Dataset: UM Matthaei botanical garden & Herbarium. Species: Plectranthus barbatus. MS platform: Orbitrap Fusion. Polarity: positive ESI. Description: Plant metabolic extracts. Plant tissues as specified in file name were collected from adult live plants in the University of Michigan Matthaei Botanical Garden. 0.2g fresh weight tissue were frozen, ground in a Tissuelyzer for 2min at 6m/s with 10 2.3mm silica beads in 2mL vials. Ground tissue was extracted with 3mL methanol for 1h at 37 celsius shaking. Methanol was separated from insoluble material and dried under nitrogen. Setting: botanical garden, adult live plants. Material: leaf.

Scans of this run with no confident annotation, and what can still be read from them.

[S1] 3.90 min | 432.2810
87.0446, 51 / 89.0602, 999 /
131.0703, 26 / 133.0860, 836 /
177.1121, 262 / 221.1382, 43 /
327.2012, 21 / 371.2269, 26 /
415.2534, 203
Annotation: Likely Nonaethylene glycol, OCCOCCOCCOCCOCCOCCOCCOCCOCCO (C18H38O10, [M+NH4]+).
Structure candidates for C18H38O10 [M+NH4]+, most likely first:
Nonaethylene glycol, OCCOCCOCCOCCOCCOCCOCCOCCOCCO: 0.88
other: 0.12
Peak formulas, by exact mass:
87.0446 C4H7O2+
89.0602 C4H9O2+ from *CCOCCO
133.0860 C6H13O3+ from *CCOCCOCCO
177.1121 C8H17O4+ from *CCOCCOCCOCCO
221.1382 C10H21O5+ from *CCOCCOCCOCCOCCO
415.2534 C18H39O10+ (loss of NH3)

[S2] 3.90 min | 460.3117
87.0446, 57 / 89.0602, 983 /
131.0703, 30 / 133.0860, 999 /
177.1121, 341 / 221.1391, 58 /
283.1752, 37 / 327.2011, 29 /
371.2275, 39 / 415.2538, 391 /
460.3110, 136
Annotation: [M+NH4]+ of C20H42O10; best candidate, uncertain: PEG-10EO, CCOCCOCCOCCOCCOCCOCCOCCOCCOCCO. Likely class: Organooxygen compounds.
Structure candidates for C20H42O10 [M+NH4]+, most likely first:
PEG-10EO, CCOCCOCCOCCOCCOCCOCCOCCOCCOCCO: 0.55
other: 0.45
Peak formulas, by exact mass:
87.0446 C4H7O2+
89.0602 C4H9O2+
133.0860 C6H13O3+
177.1121 C8H17O4+
221.1391 C10H21O5+
415.2538 C18H39O10+ (loss of C2H7N)
460.3110 precursor

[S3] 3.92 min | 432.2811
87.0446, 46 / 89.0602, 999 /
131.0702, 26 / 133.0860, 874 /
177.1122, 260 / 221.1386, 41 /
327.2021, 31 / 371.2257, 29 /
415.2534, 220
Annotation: Likely Nonaethylene glycol, OCCOCCOCCOCCOCCOCCOCCOCCOCCO (C18H38O10, [M+NH4]+).
Structure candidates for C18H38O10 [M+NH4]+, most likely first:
Nonaethylene glycol, OCCOCCOCCOCCOCCOCCOCCOCCOCCO: 0.88
other: 0.12
Peak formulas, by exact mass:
87.0446 C4H7O2+
89.0602 C4H9O2+ from *CCOCCO
133.0860 C6H13O3+ from *CCOCCOCCO
177.1122 C8H17O4+ from *CCOCCOCCOCCO
221.1386 C10H21O5+ from *CCOCCOCCOCCOCCO
415.2534 C18H39O10+ (loss of NH3)

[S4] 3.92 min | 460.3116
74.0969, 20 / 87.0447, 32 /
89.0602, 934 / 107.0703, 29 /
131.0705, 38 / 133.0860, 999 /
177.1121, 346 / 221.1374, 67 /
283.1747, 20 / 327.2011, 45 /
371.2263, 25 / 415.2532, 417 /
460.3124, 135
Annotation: [M+NH4]+ of C20H42O10; best candidate, uncertain: PEG-10EO, CCOCCOCCOCCOCCOCCOCCOCCOCCOCCO.
Structure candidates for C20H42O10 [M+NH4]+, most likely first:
PEG-10EO, CCOCCOCCOCCOCCOCCOCCOCCOCCOCCO: 0.55
other: 0.45
Peak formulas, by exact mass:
89.0602 C4H9O2+
133.0860 C6H13O3+
177.1121 C8H17O4+
327.2011 C14H31O8+
415.2532 C18H39O10+ (loss of C2H7N)
460.3124 precursor

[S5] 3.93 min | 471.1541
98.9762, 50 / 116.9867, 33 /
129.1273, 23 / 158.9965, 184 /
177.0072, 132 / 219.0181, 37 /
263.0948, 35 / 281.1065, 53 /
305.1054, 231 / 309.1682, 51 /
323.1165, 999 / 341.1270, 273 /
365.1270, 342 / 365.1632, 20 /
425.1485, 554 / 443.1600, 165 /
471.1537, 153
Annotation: Neutral losses: CO to 443.1600, CH2O2 to 425.1485. Ranked ion formulas (unconfirmed): C19H27N4O8S+ (93% of fragment height). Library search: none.

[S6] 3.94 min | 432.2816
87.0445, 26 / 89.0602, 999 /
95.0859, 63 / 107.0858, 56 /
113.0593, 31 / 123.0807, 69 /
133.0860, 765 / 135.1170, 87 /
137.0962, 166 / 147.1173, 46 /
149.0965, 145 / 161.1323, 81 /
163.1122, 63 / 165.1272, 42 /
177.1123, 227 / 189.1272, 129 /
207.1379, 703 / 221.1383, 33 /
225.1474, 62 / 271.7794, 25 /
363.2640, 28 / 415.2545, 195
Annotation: Likely Nonaethylene glycol, OCCOCCOCCOCCOCCOCCOCCOCCOCCO (C18H38O10, [M+NH4]+).
Structure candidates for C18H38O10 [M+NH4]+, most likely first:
Nonaethylene glycol, OCCOCCOCCOCCOCCOCCOCCOCCOCCO: 0.81
other: 0.19
Peak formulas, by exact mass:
89.0602 C4H9O2+ from *CCOCCO
95.0859 C7H11+
107.0858 C8H11+
123.0807 C8H11O+
133.0860 C6H13O3+ from *CCOCCOCCO
135.1170 C10H15+
137.0962 C9H13O+
147.1173 C11H15+
149.0965 C10H13O+
161.1323 C12H17+
163.1122 C11H15O+
165.1272 C11H17O+
177.1123 C8H17O4+ from *CCOCCOCCOCCO
189.1272 C13H17O+
207.1379 C13H19O2+
415.2545 C18H39O10+ (loss of NH3)

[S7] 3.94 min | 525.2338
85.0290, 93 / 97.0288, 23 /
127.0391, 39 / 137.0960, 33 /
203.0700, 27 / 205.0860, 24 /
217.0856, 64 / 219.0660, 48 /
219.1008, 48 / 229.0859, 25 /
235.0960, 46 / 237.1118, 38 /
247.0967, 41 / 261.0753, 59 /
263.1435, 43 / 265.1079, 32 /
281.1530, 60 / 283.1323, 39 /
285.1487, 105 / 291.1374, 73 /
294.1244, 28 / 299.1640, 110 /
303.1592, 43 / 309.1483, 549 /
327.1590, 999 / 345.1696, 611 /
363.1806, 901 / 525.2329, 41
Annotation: C26H37O11+; most likely C26H36O11 as [M+H]+. No structure assigned.
Peak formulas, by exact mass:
85.0290 C4H5O2+
217.0856 C13H13O3+
219.0660 C12H11O4+
235.0960 C13H15O4+
247.0967 C14H15O4+
261.0753 C14H13O5+
263.1435 C19H19O+
281.1530 C19H21O2+
285.1487 C18H21O3+
299.1640 C19H23O3+
303.1592 C18H23O4+
327.1590 C20H23O4+
345.1696 C20H25O5+
363.1806 C20H27O6+
525.2329 precursor

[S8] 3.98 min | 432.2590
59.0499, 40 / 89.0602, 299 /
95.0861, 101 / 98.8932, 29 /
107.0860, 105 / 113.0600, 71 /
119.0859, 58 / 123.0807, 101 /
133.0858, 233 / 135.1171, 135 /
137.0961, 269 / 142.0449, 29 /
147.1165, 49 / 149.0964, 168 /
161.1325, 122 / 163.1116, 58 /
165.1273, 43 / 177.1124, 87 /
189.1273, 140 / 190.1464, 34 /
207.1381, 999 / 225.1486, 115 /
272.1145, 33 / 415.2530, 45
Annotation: C21H38NO8+; most likely C21H34O8 as [M+NH4]+. No structure assigned.
Peak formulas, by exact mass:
59.0499 C3H7O+
89.0602 C4H9O2+
95.0861 C7H11+
107.0860 C8H11+
113.0600 C6H9O2+
119.0859 C9H11+
123.0807 C8H11O+
133.0858 C6H13O3+
135.1171 C10H15+
137.0961 C9H13O+
147.1165 C11H15+
149.0964 C10H13O+
161.1325 C12H17+
163.1116 C11H15O+
165.1273 C11H17O+
177.1124 C8H17O4+
189.1273 C13H17O+
207.1381 C13H19O2+
225.1486 C13H21O3+

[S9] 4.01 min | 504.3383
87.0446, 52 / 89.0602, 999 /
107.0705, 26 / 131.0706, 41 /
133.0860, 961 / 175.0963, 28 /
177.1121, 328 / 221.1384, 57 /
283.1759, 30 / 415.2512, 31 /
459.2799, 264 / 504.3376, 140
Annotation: [M+NH4]+ of C22H46O11; best candidate, uncertain: CCOCCOCCOCCOCCOCCOCCOCCOCCOCCOCCO.
Structure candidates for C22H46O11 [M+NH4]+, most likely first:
CCOCCOCCOCCOCCOCCOCCOCCOCCOCCOCCO: 0.64
OCCOCCOCCOCCOCCCCOCCOCCOCCOCCOCCO: 0.03
other: 0.33
Peak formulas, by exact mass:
87.0446 C4H7O2+
89.0602 C4H9O2+
131.0706 C6H11O3+
133.0860 C6H13O3+
177.1121 C8H17O4+
221.1384 C10H21O5+
459.2799 C20H43O11+ (loss of C2H7N)
504.3376 precursor

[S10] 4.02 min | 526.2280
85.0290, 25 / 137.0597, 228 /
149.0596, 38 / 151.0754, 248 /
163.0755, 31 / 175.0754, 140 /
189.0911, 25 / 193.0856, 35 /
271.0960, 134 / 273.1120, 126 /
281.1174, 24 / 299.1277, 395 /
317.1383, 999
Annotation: [M+NH4]+ of C25H32O11; a weak lead is 4,7'-Epoxy-3'-methoxy-4',5,9,9'-lignanetetrol 9'-glucoside, COc1cc(C2Oc3c(O)cc(CCCO)cc3C2COC2OC(CO)C(O)C(O)C2O)ccc1O or something close to it.
Structure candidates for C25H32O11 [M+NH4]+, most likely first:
4,7'-Epoxy-3'-methoxy-4',5,9,9'-lignanetetrol 9'-glucoside, COc1cc(C2Oc3c(O)cc(CCCO)cc3C2COC2OC(CO)C(O)C(O)C2O)ccc1O: 0.28
Massonianoside D, COc1cc(C2Oc3c(O)cc(CCCO)cc3C2CO)ccc1OC1OC(CO)C(O)C(O)C1O: 0.04
other: 0.68
Peak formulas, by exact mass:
137.0597 C8H9O2+
151.0754 C9H11O2+
175.0754 C11H11O2+
271.0960 C16H15O4+
273.1120 C16H17O4+
299.1277 C18H19O4+
317.1383 C18H21O5+

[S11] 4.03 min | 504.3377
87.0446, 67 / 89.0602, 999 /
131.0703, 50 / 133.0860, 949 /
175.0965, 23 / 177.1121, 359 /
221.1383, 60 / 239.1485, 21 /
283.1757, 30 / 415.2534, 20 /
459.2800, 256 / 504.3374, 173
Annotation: [M+NH4]+ of C22H46O11; best candidate, uncertain: CCOCCOCCOCCOCCOCCOCCOCCOCCOCCOCCO.
Structure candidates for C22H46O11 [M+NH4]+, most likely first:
CCOCCOCCOCCOCCOCCOCCOCCOCCOCCOCCO: 0.64
OCCOCCOCCOCCOCCCCOCCOCCOCCOCCOCCO: 0.03
other: 0.33
Peak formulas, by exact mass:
87.0446 C4H7O2+
89.0602 C4H9O2+
131.0703 C6H11O3+
133.0860 C6H13O3+
177.1121 C8H17O4+
221.1383 C10H21O5+
459.2800 C20H43O11+ (loss of C2H7N)
504.3374 precursor

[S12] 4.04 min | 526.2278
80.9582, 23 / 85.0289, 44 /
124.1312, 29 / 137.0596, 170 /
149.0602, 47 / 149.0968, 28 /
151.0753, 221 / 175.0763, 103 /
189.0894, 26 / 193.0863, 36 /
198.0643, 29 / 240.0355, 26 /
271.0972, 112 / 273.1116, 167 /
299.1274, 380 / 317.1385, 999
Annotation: [M+NH4]+ of C25H32O11; a weak lead is 4,7'-Epoxy-3'-methoxy-4',5,9,9'-lignanetetrol 9'-glucoside, COc1cc(C2Oc3c(O)cc(CCCO)cc3C2COC2OC(CO)C(O)C(O)C2O)ccc1O or something close to it.
Structure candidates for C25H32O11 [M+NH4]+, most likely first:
4,7'-Epoxy-3'-methoxy-4',5,9,9'-lignanetetrol 9'-glucoside, COc1cc(C2Oc3c(O)cc(CCCO)cc3C2COC2OC(CO)C(O)C(O)C2O)ccc1O: 0.28
Massonianoside D, COc1cc(C2Oc3c(O)cc(CCCO)cc3C2CO)ccc1OC1OC(CO)C(O)C(O)C1O: 0.04
other: 0.68
Peak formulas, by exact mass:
85.0289 C4H5O2+
137.0596 C8H9O2+
149.0602 C9H9O2+
151.0753 C9H11O2+
175.0763 C11H11O2+
271.0972 C16H15O4+
273.1116 C16H17O4+
299.1274 C18H19O4+
317.1385 C18H21O5+

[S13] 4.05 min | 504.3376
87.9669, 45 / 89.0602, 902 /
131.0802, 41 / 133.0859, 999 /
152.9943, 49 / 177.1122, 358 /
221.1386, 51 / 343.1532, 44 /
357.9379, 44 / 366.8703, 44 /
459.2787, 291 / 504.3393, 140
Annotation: [M+NH4]+ of C22H46O11; best candidate, uncertain: CCOCCOCCOCCOCCOCCOCCOCCOCCOCCOCCO.
Structure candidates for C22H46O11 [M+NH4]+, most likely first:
CCOCCOCCOCCOCCOCCOCCOCCOCCOCCOCCO: 0.63
OCCOCCOCCOCCOCCCCOCCOCCOCCOCCOCCO: 0.03
other: 0.34
Peak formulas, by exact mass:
89.0602 C4H9O2+
133.0859 C6H13O3+
177.1122 C8H17O4+
221.1386 C10H21O5+
504.3393 precursor

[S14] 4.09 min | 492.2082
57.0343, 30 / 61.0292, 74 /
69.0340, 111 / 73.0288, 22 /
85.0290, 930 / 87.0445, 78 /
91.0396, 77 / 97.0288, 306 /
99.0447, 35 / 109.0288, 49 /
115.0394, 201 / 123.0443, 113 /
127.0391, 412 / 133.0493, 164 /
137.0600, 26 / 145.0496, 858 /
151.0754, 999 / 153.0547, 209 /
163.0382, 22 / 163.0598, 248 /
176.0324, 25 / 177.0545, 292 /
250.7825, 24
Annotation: Likely C=CCc1ccc(OC2OC(COC3OC(CO)C(O)C(O)C3O)C(O)C(O)C2O)c(O)c1 or a close isomer (C21H30O12, [M+NH4]+).
Peak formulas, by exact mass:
61.0292 C2H5O2+
69.0340 C4H5O+
85.0290 C4H5O2+
87.0445 C4H7O2+
91.0396 C3H7O3+
97.0288 C5H5O2+
109.0288 C6H5O2+
115.0394 C5H7O3+
123.0443 C7H7O2+
127.0391 C6H7O3+
133.0493 C5H9O4+
145.0496 C6H9O4+
151.0754 C9H11O2+
153.0547 C8H9O3+
163.0598 C6H11O5+
177.0545 C10H9O3+

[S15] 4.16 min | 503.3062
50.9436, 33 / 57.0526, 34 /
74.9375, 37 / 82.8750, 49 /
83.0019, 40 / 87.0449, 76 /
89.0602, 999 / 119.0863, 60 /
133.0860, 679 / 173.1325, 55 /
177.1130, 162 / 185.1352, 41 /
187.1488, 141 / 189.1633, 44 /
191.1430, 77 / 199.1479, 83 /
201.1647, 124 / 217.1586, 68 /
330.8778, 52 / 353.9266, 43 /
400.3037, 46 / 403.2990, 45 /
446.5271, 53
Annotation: Likely undecaethylene glycol, OCCOCCOCCOCCOCCOCCOCCOCCOCCOCCOCCO (C22H46O12, [M+H]+).
Structure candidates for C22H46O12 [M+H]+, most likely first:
undecaethylene glycol, OCCOCCOCCOCCOCCOCCOCCOCCOCCOCCOCCO: 0.82
other: 0.18
Peak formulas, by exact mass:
87.0449 C4H7O2+
89.0602 C4H9O2+ from *CCOCCO
119.0863 C9H11+
133.0860 C6H13O3+ from *CCOCCOCCO
173.1325 C13H17+
177.1130 C8H17O4+ from *CCOCCOCCOCCO
187.1488 C14H19+
189.1633 C14H21+
191.1430 C13H19O+
199.1479 C15H19+
201.1647 C15H21+
217.1586 C15H21O+
